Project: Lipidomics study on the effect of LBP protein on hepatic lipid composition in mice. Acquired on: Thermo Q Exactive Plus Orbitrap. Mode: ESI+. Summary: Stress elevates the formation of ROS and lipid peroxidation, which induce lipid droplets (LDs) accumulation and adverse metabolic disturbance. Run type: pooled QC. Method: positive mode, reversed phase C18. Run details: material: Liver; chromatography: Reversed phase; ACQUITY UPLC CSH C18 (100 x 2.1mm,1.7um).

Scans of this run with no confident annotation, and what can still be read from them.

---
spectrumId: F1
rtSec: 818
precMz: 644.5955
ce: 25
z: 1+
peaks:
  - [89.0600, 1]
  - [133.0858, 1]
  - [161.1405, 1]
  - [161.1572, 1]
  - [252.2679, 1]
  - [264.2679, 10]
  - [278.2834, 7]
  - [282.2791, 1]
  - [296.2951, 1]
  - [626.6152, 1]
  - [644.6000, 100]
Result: A weak lead: Cer 40:1;O2, C40H79NO3, [M+Na]+. This scan alone may not settle the call. Estimated probability 0.68.
Peak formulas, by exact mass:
- m/z 644.6000 precursor
- m/z 296.2951 C19H38NO+
- m/z 282.2791 C18H36NO+
- m/z 264.2679 C18H34N+
- m/z 252.2679 C17H34N+

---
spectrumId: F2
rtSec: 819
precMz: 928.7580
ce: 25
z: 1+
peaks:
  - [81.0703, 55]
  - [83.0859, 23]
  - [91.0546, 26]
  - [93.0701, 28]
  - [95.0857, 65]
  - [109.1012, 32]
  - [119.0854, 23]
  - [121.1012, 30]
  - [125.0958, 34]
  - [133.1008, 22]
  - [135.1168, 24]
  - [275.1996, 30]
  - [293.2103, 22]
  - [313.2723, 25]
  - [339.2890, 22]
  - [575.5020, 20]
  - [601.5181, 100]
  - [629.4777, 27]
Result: C57H102NO8+; most likely C57H98O8 as [M+NH4]+. No structure assigned. Likely class: Glycerolipids. Estimated probability 0.91.
Peak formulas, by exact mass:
- m/z 629.4777 C39H65O6+
- m/z 601.5181 C39H69O4+
- m/z 575.5020 C37H67O4+
- m/z 339.2890 C21H39O3+
- m/z 293.2103 C18H29O3+
- m/z 135.1168 C10H15+
- m/z 133.1008 C10H13+
- m/z 125.0958 C8H13O+
- m/z 121.1012 C9H13+
- m/z 119.0854 C9H11+
- m/z 109.1012 C8H13+
- m/z 95.0857 C7H11+
- m/z 93.0701 C7H9+
- m/z 91.0546 C7H7+
- m/z 83.0859 C6H11+
- m/z 81.0703 C6H9+

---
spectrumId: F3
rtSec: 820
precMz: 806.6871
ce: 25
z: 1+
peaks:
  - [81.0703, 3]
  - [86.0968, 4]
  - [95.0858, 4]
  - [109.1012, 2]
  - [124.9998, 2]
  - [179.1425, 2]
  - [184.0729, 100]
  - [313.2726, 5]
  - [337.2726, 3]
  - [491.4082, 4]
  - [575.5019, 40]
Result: A weak lead: PC O-38:0, C46H94NO7P, [M+H]+. What was isolated is the M+2 isotope of that ion. Estimated probability 0.58. The spectrum may be mixed.

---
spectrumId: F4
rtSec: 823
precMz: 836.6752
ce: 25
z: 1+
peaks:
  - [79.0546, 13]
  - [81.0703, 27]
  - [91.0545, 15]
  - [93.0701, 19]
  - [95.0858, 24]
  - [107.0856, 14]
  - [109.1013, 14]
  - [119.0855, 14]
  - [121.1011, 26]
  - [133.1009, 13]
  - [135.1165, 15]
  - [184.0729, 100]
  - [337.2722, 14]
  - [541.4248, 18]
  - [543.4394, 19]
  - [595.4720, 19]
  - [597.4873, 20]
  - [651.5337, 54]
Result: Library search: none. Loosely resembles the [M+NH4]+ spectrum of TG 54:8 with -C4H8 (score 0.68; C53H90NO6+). Formula: undetermined. Fragments with one fitting formula: 135.1165 C10H15+, 133.1009 C10H13+, 121.1011 C9H13+, 119.0855 C9H11+, 109.1013 C8H13+, 107.0856 C8H11+, 95.0858 C7H11+, 93.0701 C7H9+, 91.0545 C7H7+, 81.0703 C6H9+, 79.0546 C6H7+. Possible markers: 91.0545 (benzyl or tropylium).

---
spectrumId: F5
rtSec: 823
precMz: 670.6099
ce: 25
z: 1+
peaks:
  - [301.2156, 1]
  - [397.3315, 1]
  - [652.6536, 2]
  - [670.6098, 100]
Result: The ion is C42H81NNaO3+. Another ion of the same compound would help confirm this.

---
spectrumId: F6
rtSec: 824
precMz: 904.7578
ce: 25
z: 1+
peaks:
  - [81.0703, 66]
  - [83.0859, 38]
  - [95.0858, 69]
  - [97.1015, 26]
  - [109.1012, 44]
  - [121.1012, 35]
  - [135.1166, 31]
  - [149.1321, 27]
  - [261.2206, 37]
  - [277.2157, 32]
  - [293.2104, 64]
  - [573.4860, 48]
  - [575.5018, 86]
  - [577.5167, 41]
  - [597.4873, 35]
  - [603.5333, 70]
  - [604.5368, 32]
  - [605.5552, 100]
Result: Tentative composition C55H102NO8+. Likely class: Glycerolipids. This scan alone may not settle the call. Estimated probability 0.85.
Peak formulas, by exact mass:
- m/z 603.5333 C39H71O4+
- m/z 575.5018 C37H67O4+
- m/z 293.2104 C18H29O3+
- m/z 277.2157 C18H29O2+
- m/z 261.2206 C18H29O+
- m/z 149.1321 C11H17+
- m/z 135.1166 C10H15+
- m/z 121.1012 C9H13+
- m/z 109.1012 C8H13+
- m/z 97.1015 C7H13+
- m/z 95.0858 C7H11+
- m/z 83.0859 C6H11+
- m/z 81.0703 C6H9+

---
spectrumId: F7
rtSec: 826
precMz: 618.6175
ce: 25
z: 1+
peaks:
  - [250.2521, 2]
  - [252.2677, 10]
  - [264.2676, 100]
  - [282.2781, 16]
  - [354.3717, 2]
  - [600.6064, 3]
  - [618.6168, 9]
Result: The ion is C41H80NO2+. Another ion of the same compound would help confirm this.

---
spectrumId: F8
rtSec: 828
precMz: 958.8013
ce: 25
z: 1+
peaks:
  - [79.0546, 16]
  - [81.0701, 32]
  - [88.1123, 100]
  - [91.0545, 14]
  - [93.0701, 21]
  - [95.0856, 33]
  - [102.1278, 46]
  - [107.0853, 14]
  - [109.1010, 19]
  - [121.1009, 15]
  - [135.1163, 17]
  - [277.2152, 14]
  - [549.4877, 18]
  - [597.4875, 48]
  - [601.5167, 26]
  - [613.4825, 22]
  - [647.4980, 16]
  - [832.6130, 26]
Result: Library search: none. Formula: undetermined. Fragments with one fitting formula: 121.1009 C9H13+, 109.1010 C8H13+, 107.0853 C8H11+, 102.1278 C6H16N+, 95.0856 C7H11+, 93.0701 C7H9+, 91.0545 C7H7+, 88.1123 C5H14N+, 81.0701 C6H9+, 79.0546 C6H7+.

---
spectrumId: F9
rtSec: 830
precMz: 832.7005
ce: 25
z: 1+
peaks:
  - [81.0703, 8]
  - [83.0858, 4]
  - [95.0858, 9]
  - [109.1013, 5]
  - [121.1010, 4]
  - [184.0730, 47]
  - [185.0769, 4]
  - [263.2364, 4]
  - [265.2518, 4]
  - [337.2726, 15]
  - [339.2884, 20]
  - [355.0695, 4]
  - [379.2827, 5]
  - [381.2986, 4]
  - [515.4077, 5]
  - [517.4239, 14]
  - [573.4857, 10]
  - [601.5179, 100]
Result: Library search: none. Formula: undetermined. Fragments with one fitting formula: 109.1013 C8H13+, 95.0858 C7H11+, 81.0703 C6H9+.

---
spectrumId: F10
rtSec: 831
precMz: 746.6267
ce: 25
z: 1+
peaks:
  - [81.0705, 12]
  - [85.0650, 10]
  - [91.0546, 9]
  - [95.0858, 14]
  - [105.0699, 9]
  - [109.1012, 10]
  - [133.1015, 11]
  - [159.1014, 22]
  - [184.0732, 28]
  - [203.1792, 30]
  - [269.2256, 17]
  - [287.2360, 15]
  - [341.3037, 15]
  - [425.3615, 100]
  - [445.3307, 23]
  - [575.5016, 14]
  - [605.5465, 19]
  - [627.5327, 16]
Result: Tentative composition C46H84NO6+.
Peak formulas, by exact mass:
- m/z 445.3307 C28H45O4+
- m/z 425.3615 C26H49O4+
- m/z 203.1792 C15H23+
- m/z 184.0732 C9H12O4+•
- m/z 159.1014 C8H15O3+
- m/z 133.1015 C10H13+
- m/z 109.1012 C8H13+
- m/z 105.0699 C8H9+
- m/z 95.0858 C7H11+
- m/z 91.0546 C7H7+
- m/z 85.0650 C5H9O+
- m/z 81.0705 C6H9+

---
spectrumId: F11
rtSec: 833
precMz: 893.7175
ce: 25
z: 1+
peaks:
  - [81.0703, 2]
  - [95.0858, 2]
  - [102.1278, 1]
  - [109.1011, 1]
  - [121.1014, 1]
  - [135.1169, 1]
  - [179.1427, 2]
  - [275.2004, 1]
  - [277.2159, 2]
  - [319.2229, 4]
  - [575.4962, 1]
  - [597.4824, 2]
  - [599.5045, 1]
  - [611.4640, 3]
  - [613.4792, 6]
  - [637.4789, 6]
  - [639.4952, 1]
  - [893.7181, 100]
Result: Tentative composition C55H98NaO7+.
Peak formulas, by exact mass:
- m/z 893.7181 precursor
- m/z 639.4952 C39H68NaO5+
- m/z 637.4789 C39H66NaO5+
- m/z 613.4792 C37H66NaO5+
- m/z 611.4640 C37H64NaO5+
- m/z 277.2159 C18H29O2+
- m/z 275.2004 C18H27O2+
- m/z 179.1427 C12H19O+
- m/z 135.1169 C10H15+
- m/z 121.1014 C9H13+
- m/z 109.1011 C8H13+
- m/z 95.0858 C7H11+
- m/z 81.0703 C6H9+

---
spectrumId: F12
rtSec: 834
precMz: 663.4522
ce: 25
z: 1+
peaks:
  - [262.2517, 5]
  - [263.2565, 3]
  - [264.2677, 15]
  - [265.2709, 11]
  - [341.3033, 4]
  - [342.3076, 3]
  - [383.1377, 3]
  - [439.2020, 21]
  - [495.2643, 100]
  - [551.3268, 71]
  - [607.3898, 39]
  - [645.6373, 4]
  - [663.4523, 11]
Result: Tentatively Tris(2,4-di-tert-butylphenyl)phosphate, CC(C)(C)c1ccc(OP(=O)(Oc2ccc(C(C)(C)C)cc2C(C)(C)C)Oc2ccc(C(C)(C)C)cc2C(C)(C)C)c(C(C)(C)C)c1 (C42H63O4P, [M+H]+).

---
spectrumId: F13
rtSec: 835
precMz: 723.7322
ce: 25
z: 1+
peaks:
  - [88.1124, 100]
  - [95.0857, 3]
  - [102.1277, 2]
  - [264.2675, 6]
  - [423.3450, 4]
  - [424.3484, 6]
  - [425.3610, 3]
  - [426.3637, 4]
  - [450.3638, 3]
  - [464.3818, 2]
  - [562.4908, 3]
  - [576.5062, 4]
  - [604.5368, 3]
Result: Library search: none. Tentative formulas, best first: C46H95N2O3+ (39% of fragment height). Fragments with one fitting formula: 88.1124 C5H14N+.

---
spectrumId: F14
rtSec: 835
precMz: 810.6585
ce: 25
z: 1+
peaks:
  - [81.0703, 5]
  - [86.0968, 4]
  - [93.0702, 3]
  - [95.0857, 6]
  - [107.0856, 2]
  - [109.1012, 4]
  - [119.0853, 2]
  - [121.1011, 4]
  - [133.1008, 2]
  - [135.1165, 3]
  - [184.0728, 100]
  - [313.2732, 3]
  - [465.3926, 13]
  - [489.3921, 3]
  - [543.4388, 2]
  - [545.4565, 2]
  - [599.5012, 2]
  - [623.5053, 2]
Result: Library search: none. Formula: undetermined. Fragments with one fitting formula: 95.0857 C7H11+, 81.0703 C6H9+.

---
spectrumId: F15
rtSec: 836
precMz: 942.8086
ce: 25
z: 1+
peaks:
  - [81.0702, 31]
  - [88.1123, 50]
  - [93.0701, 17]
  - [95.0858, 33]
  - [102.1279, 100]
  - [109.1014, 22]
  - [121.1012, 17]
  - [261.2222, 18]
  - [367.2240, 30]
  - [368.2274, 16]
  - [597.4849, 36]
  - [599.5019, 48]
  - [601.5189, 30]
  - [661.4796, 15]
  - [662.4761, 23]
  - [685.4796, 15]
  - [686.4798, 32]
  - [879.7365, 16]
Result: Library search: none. Formula: undetermined. Fragments with one fitting formula: 121.1012 C9H13+, 109.1014 C8H13+, 102.1279 C6H16N+, 95.0858 C7H11+, 93.0701 C7H9+, 88.1123 C5H14N+, 81.0702 C6H9+.
